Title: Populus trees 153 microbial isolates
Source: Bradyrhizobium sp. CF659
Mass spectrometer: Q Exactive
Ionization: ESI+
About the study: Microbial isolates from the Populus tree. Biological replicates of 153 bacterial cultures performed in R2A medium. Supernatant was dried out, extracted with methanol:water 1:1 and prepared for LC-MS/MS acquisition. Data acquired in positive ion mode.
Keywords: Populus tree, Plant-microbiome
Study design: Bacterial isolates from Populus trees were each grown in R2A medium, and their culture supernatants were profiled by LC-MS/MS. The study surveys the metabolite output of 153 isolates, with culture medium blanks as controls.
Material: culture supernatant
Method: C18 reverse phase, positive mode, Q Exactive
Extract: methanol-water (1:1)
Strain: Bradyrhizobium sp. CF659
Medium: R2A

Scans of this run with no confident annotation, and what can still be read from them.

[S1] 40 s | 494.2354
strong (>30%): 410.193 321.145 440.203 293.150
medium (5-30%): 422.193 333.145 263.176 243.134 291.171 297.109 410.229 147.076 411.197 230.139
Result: Mass differences fit 3 H2O to 440.203. Fragments with one fitting formula: 147.076 C5H11N2O3+. No confident formula. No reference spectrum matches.

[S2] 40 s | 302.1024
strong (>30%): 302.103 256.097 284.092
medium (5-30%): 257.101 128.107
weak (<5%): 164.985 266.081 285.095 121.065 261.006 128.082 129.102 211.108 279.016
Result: C16H16NO5+; most likely C16H15NO5 as [M+H]+. No structure assigned. Confidence 0.89.
Peak formulas, by exact mass: m/z 302.103 precursor; m/z 284.092 C16H14NO4+ (H2O lost); m/z 266.081 C16H12NO3+ (2 H2O lost); m/z 256.097 C15H14NO3+ (CH2O2 lost); m/z 121.065 C8H9O+

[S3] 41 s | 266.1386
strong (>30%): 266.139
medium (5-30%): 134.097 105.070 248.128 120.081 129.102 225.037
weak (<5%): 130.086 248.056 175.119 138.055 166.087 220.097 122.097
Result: Ion formula probably C14H20NO4+. Confidence 0.75.
Peak formulas, by exact mass: m/z 266.139 precursor; m/z 248.128 C14H18NO3+ (H2O lost); m/z 220.097 C12H14NO3+ (C2H6O lost); m/z 166.087 C9H12NO2+; m/z 138.055 C7H8NO2+; m/z 134.097 C9H12N+; m/z 130.086 C6H12NO2+; m/z 122.097 C8H12N+; m/z 105.070 C8H9+

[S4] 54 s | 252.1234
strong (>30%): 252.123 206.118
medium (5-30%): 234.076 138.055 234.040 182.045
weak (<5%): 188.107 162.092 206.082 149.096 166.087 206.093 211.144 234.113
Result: C13H18NO4+; most likely C13H17NO4 as [M+H]+. No structure assigned. Confidence 0.82.
Peak formulas, by exact mass: m/z 252.123 precursor; m/z 234.113 C13H16NO3+ (H2O lost); m/z 206.118 C12H16NO2+ (CH2O2 lost); m/z 206.082 C11H12NO3+ (C2H6O lost); m/z 188.107 C12H14NO+ (CH2O2 + H2O lost); m/z 182.045 C8H8NO4+ (C5H10 lost); m/z 166.087 C9H12NO2+ (C4H6O2 lost); m/z 162.092 C10H12NO+ (C3H6O3 lost); m/z 149.096 C10H13O+; m/z 138.055 C7H8NO2+

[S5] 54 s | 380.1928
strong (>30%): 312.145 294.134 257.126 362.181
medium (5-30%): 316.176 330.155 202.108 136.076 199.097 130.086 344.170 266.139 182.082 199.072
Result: Ion formula probably C17H26N5O5+. This scan alone may not settle the call. Confidence 0.65.
Peak formulas, by exact mass: m/z 362.181 C17H24N5O4+ (H2O lost); m/z 344.170 C17H22N5O3+ (2 H2O lost); m/z 330.155 C16H20N5O3+ (CH6O2 lost); m/z 316.176 C16H22N5O2+ (CH2O2 + H2O lost); m/z 312.145 C16H18N5O2+ (CH8O3 lost); m/z 266.139 C14H20NO4+; m/z 202.108 C9H16NO4+; m/z 199.097 C10H15O4+; m/z 199.072 C8H11N2O4+; m/z 182.082 C9H12NO3+; m/z 136.076 C8H10NO+; m/z 130.086 C6H12NO2+
Candidates for C17H25N5O5 [M+H]+, with the chance of each: CC(=O)NC(CCCN=C(N)N)C(=O)NC(Cc1ccc(O)cc1)C(=O)O, p=0.17; not listed, p=0.83

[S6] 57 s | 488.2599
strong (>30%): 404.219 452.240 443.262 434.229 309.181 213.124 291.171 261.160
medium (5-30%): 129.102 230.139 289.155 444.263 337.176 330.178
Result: C22H38N3O9+; most likely C22H37N3O9 as [M+H]+. No structure assigned. Confidence 0.74.
Peak formulas, by exact mass: m/z 452.240 C22H34N3O7+ (2 H2O lost); m/z 443.262 C21H37N3O7+•; m/z 434.229 C22H32N3O6+ (3 H2O lost); m/z 404.219 C21H30N3O5+ (CH8O4 lost); m/z 337.176 C17H25N2O5+; m/z 330.178 C15H26N2O6+•; m/z 309.181 C16H25N2O4+; m/z 291.171 C16H23N2O3+; m/z 261.160 C15H21N2O2+; m/z 230.139 C11H20NO4+; m/z 213.124 C10H17N2O3+

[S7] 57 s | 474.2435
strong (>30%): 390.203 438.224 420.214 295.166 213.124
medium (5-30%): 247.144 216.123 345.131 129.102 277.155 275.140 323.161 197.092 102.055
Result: Fragments with one fitting formula: 102.055 C4H8NO2+. Tentative formulas, best first: C21H36N3O9+, score 0.20. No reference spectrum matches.

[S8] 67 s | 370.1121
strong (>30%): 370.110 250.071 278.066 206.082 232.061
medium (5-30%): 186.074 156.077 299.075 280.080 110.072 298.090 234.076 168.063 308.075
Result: Fragments with one fitting formula: 156.077 C6H10N3O2+, 110.072 C5H8N3+. Commonly read as 110.072 (histidine immonium), though other structures fit. No confident formula. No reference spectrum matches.

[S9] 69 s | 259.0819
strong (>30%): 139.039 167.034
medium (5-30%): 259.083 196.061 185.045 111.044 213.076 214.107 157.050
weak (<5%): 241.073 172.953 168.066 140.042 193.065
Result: Tentative formulas, best first: C11H15O7+, score 0.90. The first would be C11H14O7 as [M+H]+. Assuming C11H15O7+: fragments: 213.076 C10H13O5+, 185.045 C8H9O5+, 167.034 C8H7O4+, 157.050 C7H9O4+, 139.039 C7H7O3+, 111.044 C6H7O2+. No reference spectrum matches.

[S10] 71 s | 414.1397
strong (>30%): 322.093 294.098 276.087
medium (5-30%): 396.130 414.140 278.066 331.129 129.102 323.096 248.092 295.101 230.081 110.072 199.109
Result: Mass differences fit H2O to 396.130. Fragments with one fitting formula: 110.072 C5H8N3+. No confident formula. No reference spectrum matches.

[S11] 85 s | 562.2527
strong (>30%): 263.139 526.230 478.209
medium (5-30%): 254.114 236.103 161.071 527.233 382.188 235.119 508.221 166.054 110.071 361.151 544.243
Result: Mass differences fit 2 H2O to 526.230, C6H12O6 to 382.188. Fragments with one fitting formula: 110.071 C5H8N3+. Tentative formulas, best first: C29H35F3N3O5+, score 0.14. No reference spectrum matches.

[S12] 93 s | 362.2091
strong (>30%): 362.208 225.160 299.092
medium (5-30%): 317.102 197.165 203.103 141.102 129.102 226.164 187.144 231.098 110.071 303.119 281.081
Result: Fragments with one fitting formula: 141.102 C7H13N2O+, 110.071 C5H8N3+. No confident formula. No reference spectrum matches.

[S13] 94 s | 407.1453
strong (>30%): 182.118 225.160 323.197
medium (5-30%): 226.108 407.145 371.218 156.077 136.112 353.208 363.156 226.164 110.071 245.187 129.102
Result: Mass differences fit CO2 to 363.156. Fragments with one fitting formula: 156.077 C6H10N3O2+, 136.112 C9H14N+, 110.071 C5H8N3+. No confident formula. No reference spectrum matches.

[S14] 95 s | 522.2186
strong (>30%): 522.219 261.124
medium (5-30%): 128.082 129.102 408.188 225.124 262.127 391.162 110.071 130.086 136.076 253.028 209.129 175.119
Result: Fragments with one fitting formula: 136.076 C8H10NO+, 130.086 C6H12NO2+, 128.082 C5H10N3O+, 110.071 C5H8N3+. No confident formula. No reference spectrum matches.

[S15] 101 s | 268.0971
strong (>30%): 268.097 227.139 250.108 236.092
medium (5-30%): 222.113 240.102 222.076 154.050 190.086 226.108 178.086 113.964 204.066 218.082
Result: Ion formula probably C16H14NO3+. This spectrum alone may not be enough to confirm it.

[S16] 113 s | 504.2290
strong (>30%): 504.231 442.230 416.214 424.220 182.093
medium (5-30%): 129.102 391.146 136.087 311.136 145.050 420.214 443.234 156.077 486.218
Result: Mass differences fit H2O to 486.218. Fragments with one fitting formula: 156.077 C6H10N3O2+, 145.050 C6H9O4+, 136.087 C7H10N3+. No confident formula. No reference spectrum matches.

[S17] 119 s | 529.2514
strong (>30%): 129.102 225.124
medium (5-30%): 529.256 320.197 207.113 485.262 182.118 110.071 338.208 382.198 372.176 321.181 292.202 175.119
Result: Mass differences fit CO2 to 485.262. Fragments with one fitting formula: 110.071 C5H8N3+. Commonly read as 110.071 (histidine immonium), though other structures fit. Tentative formulas, best first: C23H37N4O10+, score 0.11. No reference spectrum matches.

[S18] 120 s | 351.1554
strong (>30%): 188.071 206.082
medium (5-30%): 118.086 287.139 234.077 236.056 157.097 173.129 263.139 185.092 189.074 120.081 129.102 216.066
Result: C17H23N2O6+; most likely C17H22N2O6 as [M+H]+. No structure assigned. Confidence 0.82.
Peak formulas, by exact mass: m/z 287.139 C16H19N2O3+ (CH2O2 + H2O lost); m/z 263.139 C14H19N2O3+ (C3H4O3 lost); m/z 236.056 C11H10NO5+; m/z 234.077 C12H12NO4+; m/z 216.066 C12H10NO3+; m/z 206.082 C11H12NO3+; m/z 188.071 C11H10NO2+; m/z 185.092 C8H13N2O3+; m/z 173.129 C8H17N2O2+; m/z 157.097 C7H13N2O2+; m/z 118.086 C5H12NO2+

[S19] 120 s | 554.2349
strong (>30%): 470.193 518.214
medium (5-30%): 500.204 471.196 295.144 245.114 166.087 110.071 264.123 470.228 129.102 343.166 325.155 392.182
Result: Mass differences fit 2 H2O to 518.214, 3 H2O to 500.204. Fragments with one fitting formula: 110.071 C5H8N3+. Tentative formulas, best first: C25H36N3O11+, score 0.28. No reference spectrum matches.

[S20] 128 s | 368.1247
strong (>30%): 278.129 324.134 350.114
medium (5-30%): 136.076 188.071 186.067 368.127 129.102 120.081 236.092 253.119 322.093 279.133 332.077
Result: C19H18N3O5+; most likely C19H17N3O5 as [M+H]+. No structure assigned. Confidence 0.81.
Peak formulas, by exact mass: m/z 368.127 precursor; m/z 350.114 C19H16N3O4+ (H2O lost); m/z 324.134 C18H18N3O3+ (CO2 lost); m/z 278.129 C17H16N3O+ (C2H2O4 lost); m/z 236.092 C12H14NO4+; m/z 188.071 C11H10NO2+; m/z 186.067 C10H8N3O+; m/z 136.076 C8H10NO+

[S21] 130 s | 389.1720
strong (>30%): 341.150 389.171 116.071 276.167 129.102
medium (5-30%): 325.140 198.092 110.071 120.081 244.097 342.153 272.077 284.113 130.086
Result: Ion formula probably C20H25N2O6+. Possibly formed in the source. Confidence 0.77.
Peak formulas, by exact mass: m/z 389.171 precursor; m/z 341.150 C19H21N2O4+ (CH4O2 lost); m/z 325.140 C15H21N2O6+ (C5H4 lost); m/z 284.113 C13H18NO6+; m/z 244.097 C14H14NO3+; m/z 198.092 C13H12NO+; m/z 130.086 C6H12NO2+; m/z 116.071 C5H10NO2+

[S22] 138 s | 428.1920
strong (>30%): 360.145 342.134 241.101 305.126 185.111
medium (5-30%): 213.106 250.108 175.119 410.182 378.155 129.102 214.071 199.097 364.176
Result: Mass differences fit H2O to 410.182, CH2O2 + H2O to 364.176. No confident formula. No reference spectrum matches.

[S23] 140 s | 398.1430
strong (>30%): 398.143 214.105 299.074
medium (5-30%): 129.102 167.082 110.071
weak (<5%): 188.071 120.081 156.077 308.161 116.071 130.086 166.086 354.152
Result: Ion formula probably C18H24NO9+. This scan alone may not settle the call.

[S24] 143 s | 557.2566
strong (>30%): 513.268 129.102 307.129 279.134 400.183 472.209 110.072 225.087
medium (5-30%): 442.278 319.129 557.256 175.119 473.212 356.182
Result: Mass differences fit CO2 to 513.268. Fragments with one fitting formula: 110.072 C5H8N3+. Commonly read as 110.072 (histidine immonium), though other structures fit. Tentative formulas, best first: C23H37N6O10+, score 0.08. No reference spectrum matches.

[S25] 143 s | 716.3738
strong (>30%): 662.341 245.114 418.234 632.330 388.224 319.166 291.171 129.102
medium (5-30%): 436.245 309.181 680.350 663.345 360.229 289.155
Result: Mass differences fit 3 H2O to 662.341. No confident formula. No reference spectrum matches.

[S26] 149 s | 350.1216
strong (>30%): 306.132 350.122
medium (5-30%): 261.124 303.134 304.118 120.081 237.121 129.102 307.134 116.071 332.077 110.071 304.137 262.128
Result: Ion formula probably C15H21NNaO7+. This ion alone may not settle the call. Confidence 0.62.
Peak formulas, by exact mass: m/z 350.122 precursor; m/z 306.132 C14H21NNaO5+ (CO2 lost); m/z 116.071 C5H10NO2+

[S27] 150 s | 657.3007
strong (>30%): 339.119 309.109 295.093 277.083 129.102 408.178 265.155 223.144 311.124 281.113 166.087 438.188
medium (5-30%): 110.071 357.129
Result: Fragments with one fitting formula: 110.071 C5H8N3+. Commonly read as 110.071 (histidine immonium), though other structures fit. No confident formula. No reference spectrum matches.

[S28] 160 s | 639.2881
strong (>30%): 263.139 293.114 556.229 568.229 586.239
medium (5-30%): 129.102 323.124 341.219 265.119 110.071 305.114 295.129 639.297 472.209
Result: Fragments with one fitting formula: 110.071 C5H8N3+. Commonly read as 110.071 (histidine immonium), though other structures fit. Tentative formulas, best first: C29H43N4O12+, score 0.41; C30H47N4O7S2+, score 0.10. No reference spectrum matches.

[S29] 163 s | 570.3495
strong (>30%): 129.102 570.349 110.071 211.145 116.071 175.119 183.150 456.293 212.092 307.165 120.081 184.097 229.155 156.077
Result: Ion formula probably C27H48N5O8+. This scan alone may not settle the call. Confidence 0.68.
Peak formulas, by exact mass: m/z 570.349 precursor; m/z 456.293 C22H40N4O6+•; m/z 307.165 C16H23N2O4+; m/z 229.155 C11H21N2O3+; m/z 212.092 C10H14NO4+; m/z 211.145 C11H19N2O2+; m/z 184.097 C9H14NO3+; m/z 183.150 C10H19N2O+; m/z 175.119 C6H15N4O2+; m/z 156.077 C6H10N3O2+; m/z 116.071 C5H10NO2+; m/z 110.071 C5H8N3+
